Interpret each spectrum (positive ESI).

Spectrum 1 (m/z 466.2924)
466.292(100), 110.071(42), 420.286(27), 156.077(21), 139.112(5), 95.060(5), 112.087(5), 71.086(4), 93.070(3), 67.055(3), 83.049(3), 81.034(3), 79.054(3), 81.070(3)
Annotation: Best ion formula, uncertain: C24H40N3O6+. Estimated probability 0.64. RT = 231 s.
Peak formulas, by exact mass: m/z 67.055 C5H7+; m/z 71.086 C5H11+; m/z 79.054 C6H7+; m/z 81.034 C5H5O+; m/z 81.070 C6H9+; m/z 83.049 C5H7O+; m/z 93.070 C7H9+; m/z 95.060 C5H7N2+; m/z 110.071 C5H8N3+; m/z 112.087 C5H10N3+; m/z 139.112 C9H15O+; m/z 156.077 C6H10N3O2+; m/z 420.286 C23H38N3O4+ (CH2O2 lost); m/z 466.292 precursor

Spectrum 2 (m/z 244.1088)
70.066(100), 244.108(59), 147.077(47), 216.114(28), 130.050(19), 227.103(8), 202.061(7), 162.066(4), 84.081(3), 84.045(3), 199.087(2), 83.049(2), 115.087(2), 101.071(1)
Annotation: Losses from the precursor: CO to 216.114. Small ions: 70.066 C4H8N+. RT = 232 s

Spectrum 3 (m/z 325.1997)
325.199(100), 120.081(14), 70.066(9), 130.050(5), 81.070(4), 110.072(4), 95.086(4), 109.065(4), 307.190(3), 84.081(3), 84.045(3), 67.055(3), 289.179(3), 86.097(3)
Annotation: Losses from the precursor: H2O to 307.190, 2 H2O to 289.179. Small ions: 120.081 C8H10N+, 110.072 C5H8N3+, 109.065 C7H9O+, 95.086 C7H11+, 86.097 C5H12N+, 84.081 C5H10N+, 84.045 C4H6NO+, 81.070 C6H9+, 70.066 C4H8N+, 67.055 C5H7+. RT = 233 s

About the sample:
Study organism: Bacteria
MS platform: Q Exactive
Strain: JB182
Treatment: iron added
Study: Cheese culture extracts 20190516
